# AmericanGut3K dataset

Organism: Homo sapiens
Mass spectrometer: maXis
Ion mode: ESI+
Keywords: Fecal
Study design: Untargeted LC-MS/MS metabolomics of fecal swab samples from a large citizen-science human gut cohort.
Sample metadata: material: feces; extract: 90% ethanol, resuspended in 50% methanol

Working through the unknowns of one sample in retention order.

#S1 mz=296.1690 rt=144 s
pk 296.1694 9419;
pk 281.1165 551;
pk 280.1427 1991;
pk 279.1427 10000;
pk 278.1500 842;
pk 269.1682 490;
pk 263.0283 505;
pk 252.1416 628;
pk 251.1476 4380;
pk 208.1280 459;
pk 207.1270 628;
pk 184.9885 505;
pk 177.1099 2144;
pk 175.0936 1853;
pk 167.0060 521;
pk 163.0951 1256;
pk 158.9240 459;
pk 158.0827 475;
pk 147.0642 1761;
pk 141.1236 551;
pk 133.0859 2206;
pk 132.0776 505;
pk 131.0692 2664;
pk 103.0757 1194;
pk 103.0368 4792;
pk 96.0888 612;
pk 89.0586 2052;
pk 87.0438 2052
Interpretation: Tentatively 1,4,7,10,13,16-hexaoxacyclooctadecan-2-one, O=C1COCCOCCOCCOCCOCCO1 (C12H22O7, [M+NH4]+). Confidence 0.50.
Ranked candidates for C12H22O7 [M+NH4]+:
  1,4,7,10,13,16-hexaoxacyclooctadecan-2-one, O=C1COCCOCCOCCOCCOCCO1: 0.50
  2-(1,4,7,10,13-pentaoxacyclopentadec-2-yl)acetic acid, O=C(O)CC1COCCOCCOCCOCCO1: 0.06
  something else: 0.44
Fragment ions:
  87.0438 C4H7O2+
  89.0586 C4H9O2+
  103.0757 C5H11O2+ loss of C7H15NO5
  131.0692 C6H11O3+ loss of C6H15NO4
  147.0642 C6H11O4+ loss of C6H15NO3
  163.0951 C7H15O4+ loss of C5H11NO3
  251.1476 C11H23O6+ loss of CH3NO
  279.1427 C12H23O7+ loss of NH3
  296.1694 C12H26NO7+ (precursor)

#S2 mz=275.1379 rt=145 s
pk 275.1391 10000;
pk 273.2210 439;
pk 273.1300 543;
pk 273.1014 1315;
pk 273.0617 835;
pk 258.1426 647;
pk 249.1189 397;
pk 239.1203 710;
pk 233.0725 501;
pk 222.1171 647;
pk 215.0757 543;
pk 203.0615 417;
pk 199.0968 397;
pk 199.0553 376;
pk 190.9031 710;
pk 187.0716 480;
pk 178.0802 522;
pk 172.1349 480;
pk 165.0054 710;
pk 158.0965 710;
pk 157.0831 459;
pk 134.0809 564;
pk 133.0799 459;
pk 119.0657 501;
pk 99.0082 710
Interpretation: Ion formula probably C15H19N2O3+. This scan alone may not settle the call.

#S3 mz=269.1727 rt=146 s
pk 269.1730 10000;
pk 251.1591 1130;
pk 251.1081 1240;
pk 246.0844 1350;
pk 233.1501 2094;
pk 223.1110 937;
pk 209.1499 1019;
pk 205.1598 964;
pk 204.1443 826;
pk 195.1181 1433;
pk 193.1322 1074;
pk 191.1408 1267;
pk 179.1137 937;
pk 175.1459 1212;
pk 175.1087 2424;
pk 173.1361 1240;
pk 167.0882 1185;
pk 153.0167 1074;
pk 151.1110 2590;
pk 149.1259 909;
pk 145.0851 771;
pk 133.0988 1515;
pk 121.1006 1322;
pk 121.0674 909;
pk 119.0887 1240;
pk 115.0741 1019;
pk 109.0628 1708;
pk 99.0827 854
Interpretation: Ion formula probably C13H26NaO4+.

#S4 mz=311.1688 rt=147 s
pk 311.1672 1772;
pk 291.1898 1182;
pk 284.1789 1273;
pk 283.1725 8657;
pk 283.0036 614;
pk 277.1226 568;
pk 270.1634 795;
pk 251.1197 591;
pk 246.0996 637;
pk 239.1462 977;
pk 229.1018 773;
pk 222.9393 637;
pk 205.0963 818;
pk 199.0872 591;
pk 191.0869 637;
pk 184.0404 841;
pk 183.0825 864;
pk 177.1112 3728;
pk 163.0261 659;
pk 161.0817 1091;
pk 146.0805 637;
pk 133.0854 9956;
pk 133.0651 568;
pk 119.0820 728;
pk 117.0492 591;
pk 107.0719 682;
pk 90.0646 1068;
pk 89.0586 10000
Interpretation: Ion formula probably C13H27O8+. This scan alone may not settle the call. Confidence 0.57.
Ranked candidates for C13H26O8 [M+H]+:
  O=C(O)CCOCCOCCOCCOCCOCCO: 0.16
  COC(=O)COCCOCCOCCOCCOCCO: 0.05
  something else: 0.79
Fragment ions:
  89.0586 C4H9O2+
  311.1672 C13H27O8+ (precursor)

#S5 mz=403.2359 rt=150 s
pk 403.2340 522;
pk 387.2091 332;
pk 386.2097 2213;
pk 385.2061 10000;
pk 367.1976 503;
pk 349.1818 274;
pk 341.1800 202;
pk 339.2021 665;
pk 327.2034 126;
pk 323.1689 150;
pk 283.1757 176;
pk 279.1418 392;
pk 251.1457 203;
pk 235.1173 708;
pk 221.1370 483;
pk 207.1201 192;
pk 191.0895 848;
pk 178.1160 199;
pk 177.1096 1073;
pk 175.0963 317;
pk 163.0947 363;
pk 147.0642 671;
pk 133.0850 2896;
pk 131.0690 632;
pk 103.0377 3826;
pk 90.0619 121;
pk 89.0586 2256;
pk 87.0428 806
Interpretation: Reads as magnesium adduct ion (MgC14H36N4O6Na+). Confidence 0.73.

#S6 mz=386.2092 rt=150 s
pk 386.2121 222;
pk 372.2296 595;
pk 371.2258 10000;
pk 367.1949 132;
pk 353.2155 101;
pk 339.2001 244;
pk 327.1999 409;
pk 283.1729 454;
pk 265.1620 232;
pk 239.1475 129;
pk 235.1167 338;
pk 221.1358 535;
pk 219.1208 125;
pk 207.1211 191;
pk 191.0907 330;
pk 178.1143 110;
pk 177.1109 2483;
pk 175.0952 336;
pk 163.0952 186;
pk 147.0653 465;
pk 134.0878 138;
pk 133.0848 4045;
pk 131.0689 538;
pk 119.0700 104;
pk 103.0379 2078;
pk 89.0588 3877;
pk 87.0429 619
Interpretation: Reads as magnesium adduct ion (MgC13H34N2O9+). Confidence 0.74.

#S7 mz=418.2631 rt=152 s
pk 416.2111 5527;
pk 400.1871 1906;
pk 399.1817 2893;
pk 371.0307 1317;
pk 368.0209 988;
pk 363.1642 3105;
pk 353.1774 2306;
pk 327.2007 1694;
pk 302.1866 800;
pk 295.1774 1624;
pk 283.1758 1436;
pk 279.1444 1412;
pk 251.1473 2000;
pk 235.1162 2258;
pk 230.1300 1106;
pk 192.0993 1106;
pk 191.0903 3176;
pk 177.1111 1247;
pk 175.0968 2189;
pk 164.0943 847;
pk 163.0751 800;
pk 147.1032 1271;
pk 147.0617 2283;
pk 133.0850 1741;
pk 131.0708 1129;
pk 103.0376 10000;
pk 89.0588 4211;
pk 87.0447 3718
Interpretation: Neutral losses: C3H9NO2 to 327.2007. Fragments with one fitting formula: 131.0708 C6H11O3+, 89.0588 C4H9O2+, 87.0447 C4H7O2+. Possible markers: 89.0588 (polyethylene glycol unit).

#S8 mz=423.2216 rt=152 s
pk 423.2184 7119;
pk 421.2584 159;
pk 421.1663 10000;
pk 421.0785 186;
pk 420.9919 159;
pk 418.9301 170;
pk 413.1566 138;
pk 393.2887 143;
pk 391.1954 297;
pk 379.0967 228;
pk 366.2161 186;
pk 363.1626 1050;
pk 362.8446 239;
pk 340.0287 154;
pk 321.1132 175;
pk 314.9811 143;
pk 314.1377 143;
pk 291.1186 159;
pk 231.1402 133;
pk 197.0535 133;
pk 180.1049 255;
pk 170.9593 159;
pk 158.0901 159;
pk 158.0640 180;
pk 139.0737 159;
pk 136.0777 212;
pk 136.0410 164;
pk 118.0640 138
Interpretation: Ion formula probably C26H32ClN2O+. This scan alone may not settle the call.

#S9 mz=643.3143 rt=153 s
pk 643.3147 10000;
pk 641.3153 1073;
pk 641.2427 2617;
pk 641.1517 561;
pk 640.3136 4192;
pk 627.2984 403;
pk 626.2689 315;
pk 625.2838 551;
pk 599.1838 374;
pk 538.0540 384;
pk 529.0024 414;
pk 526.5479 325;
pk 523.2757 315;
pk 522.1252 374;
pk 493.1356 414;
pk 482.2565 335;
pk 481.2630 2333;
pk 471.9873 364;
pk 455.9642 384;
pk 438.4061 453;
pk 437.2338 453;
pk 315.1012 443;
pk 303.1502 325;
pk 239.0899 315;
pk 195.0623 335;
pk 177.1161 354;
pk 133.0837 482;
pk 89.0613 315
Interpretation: Ion formula probably C26H52NaO16+. This scan alone may not settle the call.

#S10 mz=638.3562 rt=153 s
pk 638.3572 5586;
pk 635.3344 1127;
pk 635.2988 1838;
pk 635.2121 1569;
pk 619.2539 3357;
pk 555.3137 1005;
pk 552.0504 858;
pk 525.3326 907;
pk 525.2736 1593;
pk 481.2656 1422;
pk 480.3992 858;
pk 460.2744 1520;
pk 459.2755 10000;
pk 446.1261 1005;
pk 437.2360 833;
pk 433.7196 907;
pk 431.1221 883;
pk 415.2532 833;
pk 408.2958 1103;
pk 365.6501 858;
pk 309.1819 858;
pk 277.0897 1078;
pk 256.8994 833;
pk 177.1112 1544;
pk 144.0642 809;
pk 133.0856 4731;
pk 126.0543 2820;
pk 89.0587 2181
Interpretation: Ion formula probably C26H56NO16+. This scan alone may not settle the call.

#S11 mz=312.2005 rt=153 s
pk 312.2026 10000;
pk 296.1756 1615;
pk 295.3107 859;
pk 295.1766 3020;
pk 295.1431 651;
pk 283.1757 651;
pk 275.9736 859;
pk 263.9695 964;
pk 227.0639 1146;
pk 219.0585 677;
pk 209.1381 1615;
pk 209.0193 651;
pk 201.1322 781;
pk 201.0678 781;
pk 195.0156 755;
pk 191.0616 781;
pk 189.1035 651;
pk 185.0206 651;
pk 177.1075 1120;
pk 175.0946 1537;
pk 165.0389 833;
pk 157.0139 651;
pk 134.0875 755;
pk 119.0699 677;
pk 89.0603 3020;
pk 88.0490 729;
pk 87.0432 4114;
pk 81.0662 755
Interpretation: Ion formula probably C13H30NO7+. This scan alone may not settle the call.

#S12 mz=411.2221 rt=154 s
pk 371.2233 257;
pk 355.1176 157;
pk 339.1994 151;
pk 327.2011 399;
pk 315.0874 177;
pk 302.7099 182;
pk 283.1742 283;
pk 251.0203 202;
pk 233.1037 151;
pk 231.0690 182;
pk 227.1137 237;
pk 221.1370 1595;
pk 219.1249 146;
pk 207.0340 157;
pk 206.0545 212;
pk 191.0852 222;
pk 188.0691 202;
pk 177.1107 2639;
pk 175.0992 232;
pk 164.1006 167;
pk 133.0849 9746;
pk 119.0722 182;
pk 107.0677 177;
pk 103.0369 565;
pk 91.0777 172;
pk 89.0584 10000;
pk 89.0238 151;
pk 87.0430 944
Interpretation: Ion formula probably C18H35O10+. This scan alone may not settle the call. Confidence 0.79.
Fragment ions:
  87.0430 C4H7O2+
  221.1370 C10H21O5+ loss of C8H14O5

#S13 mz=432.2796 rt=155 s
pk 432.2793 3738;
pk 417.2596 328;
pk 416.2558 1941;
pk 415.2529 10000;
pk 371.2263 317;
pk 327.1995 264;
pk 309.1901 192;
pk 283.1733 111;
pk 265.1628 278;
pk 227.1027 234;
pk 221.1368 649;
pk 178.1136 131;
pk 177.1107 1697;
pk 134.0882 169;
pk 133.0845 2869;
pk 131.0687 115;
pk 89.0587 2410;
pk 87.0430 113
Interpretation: Likely Nonaethylene glycol, OCCOCCOCCOCCOCCOCCOCCOCCOCCO (C18H38O10, [M+NH4]+). Class: Organooxygen compounds. Confidence 0.87.
Ranked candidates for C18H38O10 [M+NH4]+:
  Nonaethylene glycol, OCCOCCOCCOCCOCCOCCOCCOCCOCCO: 0.87
  something else: 0.13
Fragment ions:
  89.0587 C4H9O2+ (piece *CCOCCO)
  221.1368 C10H21O5+ (piece *CCOCCOCCOCCOCCO)
  415.2529 C18H39O10+ loss of NH3
  432.2793 C18H42NO10+ (precursor)

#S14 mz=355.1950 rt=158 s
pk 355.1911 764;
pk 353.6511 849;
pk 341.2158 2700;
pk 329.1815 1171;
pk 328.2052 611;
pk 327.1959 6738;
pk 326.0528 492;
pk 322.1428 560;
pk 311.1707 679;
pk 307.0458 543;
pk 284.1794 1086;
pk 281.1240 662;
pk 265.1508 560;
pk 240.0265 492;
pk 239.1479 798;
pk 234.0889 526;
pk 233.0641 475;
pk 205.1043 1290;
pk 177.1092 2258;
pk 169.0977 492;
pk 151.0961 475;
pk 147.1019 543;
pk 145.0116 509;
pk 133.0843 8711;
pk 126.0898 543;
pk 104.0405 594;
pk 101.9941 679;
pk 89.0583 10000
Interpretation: Ion formula probably C15H31O9+. This scan alone may not settle the call.

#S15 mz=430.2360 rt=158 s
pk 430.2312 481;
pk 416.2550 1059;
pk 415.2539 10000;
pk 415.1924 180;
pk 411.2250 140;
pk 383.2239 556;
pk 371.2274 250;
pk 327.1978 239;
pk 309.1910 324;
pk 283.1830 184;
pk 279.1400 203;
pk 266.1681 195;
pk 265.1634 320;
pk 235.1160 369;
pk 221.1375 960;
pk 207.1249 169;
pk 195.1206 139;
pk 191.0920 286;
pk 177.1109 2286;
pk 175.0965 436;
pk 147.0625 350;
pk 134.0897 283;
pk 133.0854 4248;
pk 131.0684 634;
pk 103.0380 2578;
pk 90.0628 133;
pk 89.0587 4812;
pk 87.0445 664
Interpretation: Fragments with one fitting formula: 103.0380 C4H7O3+, 89.0587 C4H9O2+, 87.0445 C4H7O2+. Possible markers: 89.0587 (polyethylene glycol unit).

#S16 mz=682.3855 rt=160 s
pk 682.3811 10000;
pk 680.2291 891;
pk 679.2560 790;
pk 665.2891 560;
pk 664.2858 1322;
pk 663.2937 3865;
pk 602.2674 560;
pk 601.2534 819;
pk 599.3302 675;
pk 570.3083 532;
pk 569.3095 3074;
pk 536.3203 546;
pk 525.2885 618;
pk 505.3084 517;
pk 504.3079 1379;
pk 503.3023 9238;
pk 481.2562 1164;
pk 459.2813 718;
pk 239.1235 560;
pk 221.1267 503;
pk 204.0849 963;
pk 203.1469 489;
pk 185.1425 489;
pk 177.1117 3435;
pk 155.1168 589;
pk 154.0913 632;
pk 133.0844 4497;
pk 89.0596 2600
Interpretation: Ion formula probably C28H60NO17+. Confidence 0.58.
Fragment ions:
  89.0596 C4H9O2+
  204.0849 C8H14NO5+
  459.2813 C20H43O11+
  503.3023 C22H47O12+ loss of C6H13NO5
  570.3083 C25H48NO13+ loss of C3H12O4
  682.3811 C28H60NO17+ (precursor)

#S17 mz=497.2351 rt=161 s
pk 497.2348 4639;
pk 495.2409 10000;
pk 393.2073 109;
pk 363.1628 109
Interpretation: Ion formula probably C20H42KO11+. This ion alone may not settle the call. Much of the strong signal is not assigned to this ion.

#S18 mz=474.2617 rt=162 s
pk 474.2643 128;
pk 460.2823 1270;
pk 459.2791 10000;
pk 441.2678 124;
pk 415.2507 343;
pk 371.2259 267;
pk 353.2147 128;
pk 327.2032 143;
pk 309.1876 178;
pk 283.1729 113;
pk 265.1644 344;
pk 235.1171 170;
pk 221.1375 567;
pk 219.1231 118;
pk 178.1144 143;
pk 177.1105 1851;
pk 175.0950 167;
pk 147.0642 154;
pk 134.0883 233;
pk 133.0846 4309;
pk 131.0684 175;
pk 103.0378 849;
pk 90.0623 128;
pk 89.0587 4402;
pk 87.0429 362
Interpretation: Fragments with one fitting formula: 103.0378 C4H7O3+, 89.0587 C4H9O2+. Possible markers: 89.0587 (polyethylene glycol unit).

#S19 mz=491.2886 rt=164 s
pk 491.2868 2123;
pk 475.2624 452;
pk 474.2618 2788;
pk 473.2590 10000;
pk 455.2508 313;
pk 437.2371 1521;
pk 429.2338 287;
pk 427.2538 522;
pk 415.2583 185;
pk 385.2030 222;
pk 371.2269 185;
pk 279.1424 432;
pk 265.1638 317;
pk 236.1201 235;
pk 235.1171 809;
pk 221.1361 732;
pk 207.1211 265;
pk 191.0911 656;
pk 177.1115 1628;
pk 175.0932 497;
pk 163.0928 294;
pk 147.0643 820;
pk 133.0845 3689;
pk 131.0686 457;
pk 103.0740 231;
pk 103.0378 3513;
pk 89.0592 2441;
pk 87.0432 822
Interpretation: Ion formula probably C28H44O5P+. The call may need more than this one scan.
